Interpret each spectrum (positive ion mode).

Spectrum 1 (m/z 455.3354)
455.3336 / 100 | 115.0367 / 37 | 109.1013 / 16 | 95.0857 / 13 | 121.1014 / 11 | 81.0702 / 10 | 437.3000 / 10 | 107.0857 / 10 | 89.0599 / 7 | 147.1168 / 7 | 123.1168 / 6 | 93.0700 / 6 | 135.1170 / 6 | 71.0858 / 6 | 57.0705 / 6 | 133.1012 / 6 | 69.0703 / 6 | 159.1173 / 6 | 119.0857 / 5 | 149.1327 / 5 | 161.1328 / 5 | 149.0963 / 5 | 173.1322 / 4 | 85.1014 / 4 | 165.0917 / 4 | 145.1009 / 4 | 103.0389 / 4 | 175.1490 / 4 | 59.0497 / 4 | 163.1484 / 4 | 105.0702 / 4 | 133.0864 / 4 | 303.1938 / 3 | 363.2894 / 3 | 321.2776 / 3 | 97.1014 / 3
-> Best ion formula, uncertain: C24H48NaO6+. Observed at 5.5 min.
Assigned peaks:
57.0705 = C4H9+
59.0497 = C3H7O+
69.0703 = C5H9+
71.0858 = C5H11+
81.0702 = C6H9+
85.1014 = C6H13+
93.0700 = C7H9+
95.0857 = C7H11+
97.1014 = C7H13+
103.0389 = C4H7O3+
105.0702 = C8H9+
107.0857 = C8H11+
109.1013 = C8H13+
115.0367 = C3H8NaO3+
119.0857 = C9H11+
121.1014 = C9H13+
123.1168 = C9H15+
133.1012 = C10H13+
135.1170 = C10H15+
145.1009 = C11H13+
147.1168 = C11H15+
149.0963 = C10H13O+
149.1327 = C11H17+
159.1173 = C12H15+
161.1328 = C12H17+
163.1484 = C12H19+
165.0917 = C10H13O2+
173.1322 = C13H17+
175.1490 = C13H19+
455.3336 = C24H48NaO6+ (precursor)

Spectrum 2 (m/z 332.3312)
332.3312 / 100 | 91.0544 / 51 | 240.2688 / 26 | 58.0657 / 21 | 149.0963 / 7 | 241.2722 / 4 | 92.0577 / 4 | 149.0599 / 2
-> Tentatively Benzyl-dimethyl-tetradecylammonium, CCCCCCCCCCCCCC[N+](C)(C)Cc1ccccc1 or a related isomer (C23H42N, [M]+). Observed at 5.4 min.
Assigned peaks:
58.0657 = C3H8N+
91.0544 = C7H7+
240.2688 = C16H34N+ loss of C7H8
332.3312 = C23H42N+ (precursor)
Ranked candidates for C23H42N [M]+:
Benzyl-dimethyl-tetradecylammonium, CCCCCCCCCCCCCC[N+](C)(C)Cc1ccccc1 0.66
none of these 0.34

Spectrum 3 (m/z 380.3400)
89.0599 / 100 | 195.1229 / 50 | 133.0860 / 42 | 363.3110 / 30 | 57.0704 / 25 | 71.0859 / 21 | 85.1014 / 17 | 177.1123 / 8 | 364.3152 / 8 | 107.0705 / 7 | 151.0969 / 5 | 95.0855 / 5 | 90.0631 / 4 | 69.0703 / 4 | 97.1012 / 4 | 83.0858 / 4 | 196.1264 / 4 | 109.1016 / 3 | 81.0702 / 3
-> [M+NH4]+ of C20H42O5; probably 3,6,9,12-Tetraoxatetracosan-1-ol, CCCCCCCCCCCCOCCOCCOCCOCCO or a near isomer. Likely class: Organooxygen compounds. Observed at 5.5 min.
Assigned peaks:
57.0704 = C4H9+
69.0703 = C5H9+
71.0859 = C5H11+
83.0858 = C6H11+
85.1014 = C6H13+
95.0855 = C7H11+
97.1012 = C7H13+
107.0705 = C4H11O3+
151.0969 = C6H15O4+
195.1229 = C8H19O5+
363.3110 = C20H43O5+ loss of NH3
Ranked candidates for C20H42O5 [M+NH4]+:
3,6,9,12-Tetraoxatetracosan-1-ol, CCCCCCCCCCCCOCCOCCOCCOCCO 0.80
2-[2-[2-[2-(3-methylundecoxy)ethoxy]ethoxy]ethoxy]ethanol, CCCCCCCCC(C)CCOCCOCCOCCOCCO 0.06
none of these 0.14

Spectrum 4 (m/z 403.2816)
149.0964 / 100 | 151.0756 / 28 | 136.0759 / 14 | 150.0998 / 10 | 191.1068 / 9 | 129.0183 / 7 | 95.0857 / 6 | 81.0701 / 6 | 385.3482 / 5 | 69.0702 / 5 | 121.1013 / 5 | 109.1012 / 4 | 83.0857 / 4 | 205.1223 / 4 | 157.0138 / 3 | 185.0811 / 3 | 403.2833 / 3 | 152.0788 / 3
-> Best ion formula, uncertain: C25H39O4+. Observed at 5.5 min.
Assigned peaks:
69.0702 = C5H9+
81.0701 = C6H9+
95.0857 = C7H11+
109.1012 = C8H13+
121.1013 = C9H13+
129.0183 = C5H5O4+
149.0964 = C10H13O+
151.0756 = C9H11O2+
191.1068 = C12H15O2+
403.2833 = C25H39O4+ (precursor)

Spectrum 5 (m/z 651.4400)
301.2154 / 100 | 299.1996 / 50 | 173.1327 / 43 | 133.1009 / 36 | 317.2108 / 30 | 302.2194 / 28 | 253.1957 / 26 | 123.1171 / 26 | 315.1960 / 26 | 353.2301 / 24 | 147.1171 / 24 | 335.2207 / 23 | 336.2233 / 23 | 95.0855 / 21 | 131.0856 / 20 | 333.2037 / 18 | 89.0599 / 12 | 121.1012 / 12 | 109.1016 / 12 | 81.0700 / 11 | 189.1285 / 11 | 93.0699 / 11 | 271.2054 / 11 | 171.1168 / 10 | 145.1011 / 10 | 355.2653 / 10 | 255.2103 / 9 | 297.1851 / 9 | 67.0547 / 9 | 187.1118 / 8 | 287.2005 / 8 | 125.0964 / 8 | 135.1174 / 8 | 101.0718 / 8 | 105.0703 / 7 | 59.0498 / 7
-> Fragments with one fitting formula: 173.1327 C13H17+, 171.1168 C13H15+, 147.1171 C11H15+, 145.1011 C11H13+, 135.1174 C10H15+, 133.1009 C10H13+, 131.0856 C10H11+, 123.1171 C9H15+, 121.1012 C9H13+, 109.1016 C8H13+, 105.0703 C8H9+, 101.0718 C4H9N2O+, 95.0855 C7H11+, 93.0699 C7H9+, 89.0599 C4H9O2+, 81.0700 C6H9+, 67.0547 C5H7+, 59.0498 C3H7O+. Observed at 5.5 min.

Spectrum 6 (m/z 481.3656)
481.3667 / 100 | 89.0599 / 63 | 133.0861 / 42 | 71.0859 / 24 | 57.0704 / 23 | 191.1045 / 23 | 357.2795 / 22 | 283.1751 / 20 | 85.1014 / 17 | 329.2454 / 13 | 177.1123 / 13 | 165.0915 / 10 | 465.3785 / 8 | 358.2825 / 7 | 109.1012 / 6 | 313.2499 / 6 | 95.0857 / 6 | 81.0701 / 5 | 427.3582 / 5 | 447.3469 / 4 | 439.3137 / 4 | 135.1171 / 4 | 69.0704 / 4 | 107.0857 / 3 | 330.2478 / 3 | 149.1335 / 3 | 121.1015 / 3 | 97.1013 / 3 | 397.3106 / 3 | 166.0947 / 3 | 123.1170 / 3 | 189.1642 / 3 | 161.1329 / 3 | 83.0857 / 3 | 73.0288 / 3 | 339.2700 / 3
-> C30H50NaO3+; most likely C30H50O3 as [M+Na]+. No structure assigned. This scan alone may not settle the call. Observed at 5.5 min.
Assigned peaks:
57.0704 = C4H9+
69.0704 = C5H9+
71.0859 = C5H11+
73.0288 = C3H5O2+
81.0701 = C6H9+
83.0857 = C6H11+
85.1014 = C6H13+
95.0857 = C7H11+
97.1013 = C7H13+
107.0857 = C8H11+
109.1012 = C8H13+
121.1015 = C9H13+
123.1170 = C9H15+
135.1171 = C10H15+
149.1335 = C11H17+
161.1329 = C12H17+
165.0915 = C10H13O2+
189.1642 = C14H21+
191.1045 = C10H16NaO2+
313.2499 = C20H34NaO+
329.2454 = C20H34NaO2+
357.2795 = C24H37O2+
397.3106 = C27H41O2+ loss of C3H9NaO
427.3582 = C29H47O2+ loss of CH3NaO
481.3667 = C30H50NaO3+ (precursor)

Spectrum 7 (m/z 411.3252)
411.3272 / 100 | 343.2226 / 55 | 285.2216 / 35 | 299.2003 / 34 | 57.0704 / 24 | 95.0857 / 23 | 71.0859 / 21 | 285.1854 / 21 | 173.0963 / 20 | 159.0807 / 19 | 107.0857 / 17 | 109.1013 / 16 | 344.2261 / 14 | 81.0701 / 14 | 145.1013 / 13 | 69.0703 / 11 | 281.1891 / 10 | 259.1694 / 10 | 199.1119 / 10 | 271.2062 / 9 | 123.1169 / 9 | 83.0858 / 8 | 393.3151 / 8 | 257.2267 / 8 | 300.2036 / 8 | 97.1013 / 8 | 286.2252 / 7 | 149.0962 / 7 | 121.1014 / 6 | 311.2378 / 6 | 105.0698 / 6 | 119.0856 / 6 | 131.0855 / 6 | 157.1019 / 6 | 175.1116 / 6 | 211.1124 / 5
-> The ion is C28H43O2+. Observed at 5.4 min.
Assigned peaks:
57.0704 = C4H9+
69.0703 = C5H9+
71.0859 = C5H11+
81.0701 = C6H9+
83.0858 = C6H11+
95.0857 = C7H11+
97.1013 = C7H13+
105.0698 = C8H9+
107.0857 = C8H11+
109.1013 = C8H13+
119.0856 = C9H11+
121.1014 = C9H13+
123.1169 = C9H15+
131.0855 = C10H11+
145.1013 = C11H13+
149.0962 = C10H13O+
157.1019 = C12H13+
159.0807 = C11H11O+
173.0963 = C12H13O+
175.1116 = C12H15O+
199.1119 = C14H15O+
211.1124 = C15H15O+
257.2267 = C19H29+
259.1694 = C17H23O2+
271.2062 = C19H27O+
281.1891 = C20H25O+
285.1854 = C19H25O2+
285.2216 = C20H29O+
299.2003 = C20H27O2+
311.2378 = C22H31O+
393.3151 = C28H41O+ loss of H2O
411.3272 = C28H43O2+ (precursor)

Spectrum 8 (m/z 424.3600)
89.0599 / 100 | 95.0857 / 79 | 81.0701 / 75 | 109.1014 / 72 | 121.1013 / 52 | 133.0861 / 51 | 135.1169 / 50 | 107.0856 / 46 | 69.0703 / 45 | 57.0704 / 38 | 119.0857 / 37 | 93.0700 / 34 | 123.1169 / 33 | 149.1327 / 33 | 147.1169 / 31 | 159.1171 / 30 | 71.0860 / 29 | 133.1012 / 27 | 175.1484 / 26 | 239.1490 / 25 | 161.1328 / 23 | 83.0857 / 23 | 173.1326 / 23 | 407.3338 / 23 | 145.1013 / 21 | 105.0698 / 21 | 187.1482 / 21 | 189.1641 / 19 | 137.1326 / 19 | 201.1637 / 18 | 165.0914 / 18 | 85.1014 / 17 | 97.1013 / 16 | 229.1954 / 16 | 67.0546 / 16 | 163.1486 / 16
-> Best ion formula, uncertain: C29H46NO+. Another ion of the same compound would help confirm this. Observed at 5.5 min.
Assigned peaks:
57.0704 = C4H9+
67.0546 = C5H7+
69.0703 = C5H9+
71.0860 = C5H11+
81.0701 = C6H9+
83.0857 = C6H11+
85.1014 = C6H13+
93.0700 = C7H9+
95.0857 = C7H11+
97.1013 = C7H13+
105.0698 = C8H9+
107.0856 = C8H11+
109.1014 = C8H13+
119.0857 = C9H11+
121.1013 = C9H13+
123.1169 = C9H15+
133.1012 = C10H13+
135.1169 = C10H15+
137.1326 = C10H17+
145.1013 = C11H13+
147.1169 = C11H15+
149.1327 = C11H17+
159.1171 = C12H15+
161.1328 = C12H17+
163.1486 = C12H19+
173.1326 = C13H17+
175.1484 = C13H19+
187.1482 = C14H19+
189.1641 = C14H21+
201.1637 = C15H21+
229.1954 = C17H25+

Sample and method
Organism: Rattus norvegicus
Mass spectrometer: Q Exactive
Study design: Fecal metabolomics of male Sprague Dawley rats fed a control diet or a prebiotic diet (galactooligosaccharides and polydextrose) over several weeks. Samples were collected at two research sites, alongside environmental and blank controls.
Material: feces
Title: ONR RatStudy
Keywords: Sleep Deprivation
